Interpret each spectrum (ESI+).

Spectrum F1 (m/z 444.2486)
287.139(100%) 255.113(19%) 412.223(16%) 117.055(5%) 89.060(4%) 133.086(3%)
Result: C24H34N3O5+; most likely C24H33N3O5 as [M+H]+. No structure assigned. (p = 0.75). Retention 342 s.
Peak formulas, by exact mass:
412.223 C23H30N3O4+
287.139 C16H19N2O3+
255.113 C15H15N2O2+
117.055 C5H9O3+

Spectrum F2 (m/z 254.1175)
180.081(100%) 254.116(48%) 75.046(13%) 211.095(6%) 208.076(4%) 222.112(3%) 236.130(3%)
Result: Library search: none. Tentative formulas, best first: C16H16NO2+ (score 0.74, explains 49%). The first would be C16H15NO2 as [M+H]+. Retention 352 s.

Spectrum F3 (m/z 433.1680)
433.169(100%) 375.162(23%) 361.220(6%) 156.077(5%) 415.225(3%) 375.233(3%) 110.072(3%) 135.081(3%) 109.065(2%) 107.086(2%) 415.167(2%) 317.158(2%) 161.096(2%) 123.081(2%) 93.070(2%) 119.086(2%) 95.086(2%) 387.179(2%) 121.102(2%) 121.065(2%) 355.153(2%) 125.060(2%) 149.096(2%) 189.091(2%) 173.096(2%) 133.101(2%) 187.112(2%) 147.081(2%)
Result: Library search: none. No confident formula. Small ions: 173.096 C12H13O+, 156.077 C6H10N3O2+, 149.096 C10H13O+, 125.060 C7H9O2+, 123.081 C8H11O+, 121.065 C8H9O+, 119.086 C9H11+, 110.072 C5H8N3+, 109.065 C7H9O+, 107.086 C8H11+, 95.086 C7H11+, 93.070 C7H9+. Retention 356 s.

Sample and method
Source given for the study: environmental samples
MS platform: Q Exactive
Study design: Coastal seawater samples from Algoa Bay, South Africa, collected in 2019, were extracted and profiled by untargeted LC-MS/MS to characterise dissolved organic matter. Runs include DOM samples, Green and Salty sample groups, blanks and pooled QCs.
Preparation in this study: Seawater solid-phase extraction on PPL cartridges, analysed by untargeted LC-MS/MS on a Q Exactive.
Extract: PPL solid-phase extraction
Material: coastal sea water DOM
Data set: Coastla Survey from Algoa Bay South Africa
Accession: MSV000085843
